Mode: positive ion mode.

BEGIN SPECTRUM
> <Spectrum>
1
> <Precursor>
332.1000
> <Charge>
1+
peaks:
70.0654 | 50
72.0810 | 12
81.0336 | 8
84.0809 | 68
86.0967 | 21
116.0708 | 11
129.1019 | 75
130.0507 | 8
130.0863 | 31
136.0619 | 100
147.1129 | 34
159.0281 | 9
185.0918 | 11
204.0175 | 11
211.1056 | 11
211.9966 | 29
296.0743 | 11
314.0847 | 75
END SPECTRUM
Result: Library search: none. No formula scored well. By mass alone: 147.1129 C6H15N2O2+, 136.0619 C5H6N5+, 130.0863 C6H12NO2+, 116.0708 C5H10NO2+, 86.0967 C5H12N+, 84.0809 C5H10N+, 81.0336 C5H5O+, 72.0810 C4H10N+, 70.0654 C4H8N+. Possible markers: 136.0619 (protonated adenine), 86.0967 (leucine or isoleucine immonium), 84.0809 (lysine or pipecolate immonium). Retention 20 s.

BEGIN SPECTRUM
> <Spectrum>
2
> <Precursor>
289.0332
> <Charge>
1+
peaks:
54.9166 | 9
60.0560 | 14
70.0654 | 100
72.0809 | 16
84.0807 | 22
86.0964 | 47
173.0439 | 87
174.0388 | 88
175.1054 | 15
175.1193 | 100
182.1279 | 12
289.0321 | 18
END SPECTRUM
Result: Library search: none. No formula scored well. By mass alone: 86.0964 C5H12N+, 84.0807 C5H10N+, 72.0809 C4H10N+, 70.0654 C4H8N+. Possible markers: 86.0964 (leucine or isoleucine immonium), 84.0807 (lysine or pipecolate immonium), 70.0654 (proline immonium). Retention 32 s.

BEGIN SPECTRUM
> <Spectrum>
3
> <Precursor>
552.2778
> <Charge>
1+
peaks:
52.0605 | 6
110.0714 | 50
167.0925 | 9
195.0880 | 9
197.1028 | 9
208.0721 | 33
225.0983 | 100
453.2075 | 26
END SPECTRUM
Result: Ion formula probably C24H38N7O8+. Class: Polypeptides. Estimated probability 0.81. Retention 133 s.
Fragment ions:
110.0714 = C5H8N3+
167.0925 = C7H11N4O+
195.0880 = C8H11N4O2+
208.0721 = C9H10N3O3+
225.0983 = C9H13N4O3+
453.2075 = C19H29N6O7+ (C5H9NO lost)

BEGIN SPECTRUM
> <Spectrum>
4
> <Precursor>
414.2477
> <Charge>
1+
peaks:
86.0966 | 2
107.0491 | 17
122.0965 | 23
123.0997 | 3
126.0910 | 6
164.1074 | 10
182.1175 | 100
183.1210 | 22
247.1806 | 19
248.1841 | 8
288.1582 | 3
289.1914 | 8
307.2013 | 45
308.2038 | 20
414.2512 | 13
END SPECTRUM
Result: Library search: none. No formula scored well. By mass alone: 164.1074 C10H14NO+, 122.0965 C8H12N+, 107.0491 C7H7O+. Retention 193 s.

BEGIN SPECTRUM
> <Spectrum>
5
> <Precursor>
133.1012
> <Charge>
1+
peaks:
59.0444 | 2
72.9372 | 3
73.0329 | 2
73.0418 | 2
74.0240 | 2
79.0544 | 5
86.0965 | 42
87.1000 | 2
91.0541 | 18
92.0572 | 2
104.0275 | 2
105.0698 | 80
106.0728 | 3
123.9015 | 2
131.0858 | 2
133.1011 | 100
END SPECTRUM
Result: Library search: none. No formula scored well. Mass differences fit C2H4 to 105.0698, C3H6 to 91.0541. By mass alone: 105.0698 C8H9+, 91.0541 C7H7+, 79.0544 C6H7+. Possible markers: 91.0541 (benzyl or tropylium). Retention 194 s.

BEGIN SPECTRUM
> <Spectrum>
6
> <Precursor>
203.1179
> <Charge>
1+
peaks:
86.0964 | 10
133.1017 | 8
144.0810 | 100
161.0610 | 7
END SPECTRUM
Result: Ion C12H15N2O+, likely [M+H]+ of C12H14N2O; structure open. Class: Indoles and derivatives. Estimated probability 0.74. Retention 198 s.
Fragment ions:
133.1017 = C10H13+ (C2H2N2O lost)
144.0810 = C10H10N+ (C2H5NO lost)

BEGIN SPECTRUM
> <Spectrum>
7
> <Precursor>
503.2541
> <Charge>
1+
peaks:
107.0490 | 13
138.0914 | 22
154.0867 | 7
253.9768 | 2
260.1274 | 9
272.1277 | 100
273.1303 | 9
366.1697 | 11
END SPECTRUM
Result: Ion formula probably C30H35N2O5+. Estimated probability 0.64. Retention 218 s.
Fragment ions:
107.0490 = C7H7O+
138.0914 = C8H12NO+
154.0867 = C8H12NO2+
260.1274 = C15H18NO3+
272.1277 = C16H18NO3+
366.1697 = C22H24NO4+

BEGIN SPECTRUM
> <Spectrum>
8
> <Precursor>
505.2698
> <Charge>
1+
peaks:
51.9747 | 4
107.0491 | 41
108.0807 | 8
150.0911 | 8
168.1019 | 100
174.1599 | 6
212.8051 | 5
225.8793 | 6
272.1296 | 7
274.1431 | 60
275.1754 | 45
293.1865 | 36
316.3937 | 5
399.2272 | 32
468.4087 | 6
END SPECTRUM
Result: Ion C30H37N2O5+, likely [M+H]+ of C30H36N2O5; structure open. Estimated probability 0.75. Retention 221 s.
Fragment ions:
107.0491 = C7H7O+
108.0807 = C7H10N+
150.0911 = C9H12NO+
168.1019 = C9H14NO2+
274.1431 = C16H20NO3+
275.1754 = C16H23N2O2+
293.1865 = C16H25N2O3+
399.2272 = C23H31N2O4+

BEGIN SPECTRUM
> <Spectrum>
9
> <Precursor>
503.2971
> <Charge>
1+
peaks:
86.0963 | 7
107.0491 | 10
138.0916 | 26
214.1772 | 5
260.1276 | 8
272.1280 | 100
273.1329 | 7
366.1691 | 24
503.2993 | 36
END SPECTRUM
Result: The ion is C27H44NaO7+. This scan alone may not settle the call. Retention 223 s.

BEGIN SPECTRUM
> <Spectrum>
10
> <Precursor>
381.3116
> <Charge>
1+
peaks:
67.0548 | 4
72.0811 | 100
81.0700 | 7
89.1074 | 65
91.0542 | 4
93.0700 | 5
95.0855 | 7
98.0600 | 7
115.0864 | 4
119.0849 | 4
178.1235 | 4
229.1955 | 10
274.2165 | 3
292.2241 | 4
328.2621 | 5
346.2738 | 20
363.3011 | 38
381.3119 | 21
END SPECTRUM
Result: Ion C22H41N2O3+, likely [M+H]+ of C22H40N2O3; structure open. Estimated probability 0.81. Retention 249 s.
Structure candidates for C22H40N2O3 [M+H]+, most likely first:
CCCCCC(O)C=CC1CCC(=O)C1CCCCC(=O)NCCCCN (in silico): 11%
something else: 89%
Fragment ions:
67.0548 = C5H7+
72.0811 = C4H10N+
81.0700 = C6H9+
89.1074 = C4H13N2+
93.0700 = C7H9+
95.0855 = C7H11+
98.0600 = C5H8NO+
115.0864 = C5H11N2O+
346.2738 = C22H36NO2+ (H2O + NH3 lost)
363.3011 = C22H39N2O2+ (H2O lost)
381.3119 = C22H41N2O3+ precursor

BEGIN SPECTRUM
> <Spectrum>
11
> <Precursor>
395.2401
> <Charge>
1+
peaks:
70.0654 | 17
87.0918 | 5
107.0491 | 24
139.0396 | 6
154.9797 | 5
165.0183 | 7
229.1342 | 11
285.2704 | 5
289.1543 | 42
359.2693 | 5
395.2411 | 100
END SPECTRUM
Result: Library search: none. Candidate ion formulas, none certain: C18H31N6O4+ 0.21. By mass alone: 139.0396 C7H7O3+, 107.0491 C7H7O+, 87.0918 C4H11N2+, 70.0654 C4H8N+. Possible markers: 70.0654 (proline immonium). Retention 273 s.

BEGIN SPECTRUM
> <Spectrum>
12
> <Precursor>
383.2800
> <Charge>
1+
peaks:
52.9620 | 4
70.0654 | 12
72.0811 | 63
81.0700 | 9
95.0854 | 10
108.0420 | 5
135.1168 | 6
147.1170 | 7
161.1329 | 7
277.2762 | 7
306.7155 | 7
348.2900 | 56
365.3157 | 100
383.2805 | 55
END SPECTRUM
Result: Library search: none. No formula scored well. By mass alone: 161.1329 C12H17+, 147.1170 C11H15+, 135.1168 C10H15+, 95.0854 C7H11+, 81.0700 C6H9+, 72.0811 C4H10N+, 70.0654 C4H8N+. Retention 279 s.

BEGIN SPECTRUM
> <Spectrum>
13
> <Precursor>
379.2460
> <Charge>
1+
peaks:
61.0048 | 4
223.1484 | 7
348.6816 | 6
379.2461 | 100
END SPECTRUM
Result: Ion formula probably C20H36NaO5+. Estimated probability 0.51. Retention 285 s.
Structure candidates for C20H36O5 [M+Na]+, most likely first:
PGF1alpha (LMFA03010137), CCCCCC(O)C=CC1C(O)CC(O)C1CCCCCCC(=O)O: 10%
something else: 90%
Fragment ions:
223.1484 = C17H19+
379.2461 = C20H36NaO5+ precursor

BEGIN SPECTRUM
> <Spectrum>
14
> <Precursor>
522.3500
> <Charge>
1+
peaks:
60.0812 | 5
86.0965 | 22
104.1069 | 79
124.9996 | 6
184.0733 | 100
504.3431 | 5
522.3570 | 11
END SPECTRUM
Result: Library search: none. No formula scored well. By mass alone: 104.1069 C5H14NO+, 86.0965 C5H12N+, 60.0812 C3H10N+. Possible markers: 104.1069 (choline). Retention 383 s.

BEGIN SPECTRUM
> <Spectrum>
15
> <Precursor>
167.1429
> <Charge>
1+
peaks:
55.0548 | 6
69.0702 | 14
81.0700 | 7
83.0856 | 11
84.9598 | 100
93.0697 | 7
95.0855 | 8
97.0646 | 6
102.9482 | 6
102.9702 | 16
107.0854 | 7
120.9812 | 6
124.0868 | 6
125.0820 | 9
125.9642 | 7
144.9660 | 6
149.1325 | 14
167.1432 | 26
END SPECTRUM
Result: The ion is C11H19O+. Some main peaks are unassigned, so the spectrum may be mixed. Retention 417 s.

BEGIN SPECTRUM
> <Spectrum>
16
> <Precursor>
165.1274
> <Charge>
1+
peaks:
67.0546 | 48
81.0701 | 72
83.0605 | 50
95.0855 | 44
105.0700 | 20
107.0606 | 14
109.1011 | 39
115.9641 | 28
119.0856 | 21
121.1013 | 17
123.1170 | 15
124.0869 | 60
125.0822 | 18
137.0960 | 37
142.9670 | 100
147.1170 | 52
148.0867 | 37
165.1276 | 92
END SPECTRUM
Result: The ion is C11H17O+. Estimated probability 1.00. Retention 472 s.
Fragment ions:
67.0546 = C5H7+ (C6H10O lost)
81.0701 = C6H9+ (C5H8O lost)
95.0855 = C7H11+ (C4H6O lost)
105.0700 = C8H9+ (C3H8O lost)
109.1011 = C8H13+ (C3H4O lost)
119.0856 = C9H11+ (C2H6O lost)
121.1013 = C9H13+ (C2H4O lost)
123.1170 = C9H15+ (C2H2O lost)
137.0960 = C9H13O+ (C2H4 lost)
147.1170 = C11H15+ (H2O lost)
165.1276 = C11H17O+ precursor

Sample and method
Species: Rattus
Mass spectrometer: Q Exactive
Preparation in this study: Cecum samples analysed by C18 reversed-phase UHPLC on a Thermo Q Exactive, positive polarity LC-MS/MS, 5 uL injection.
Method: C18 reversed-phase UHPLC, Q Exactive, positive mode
Material: cecum
Data set: SEED - Rat Cecum
Keywords: SEED, CMI, rat, cecum
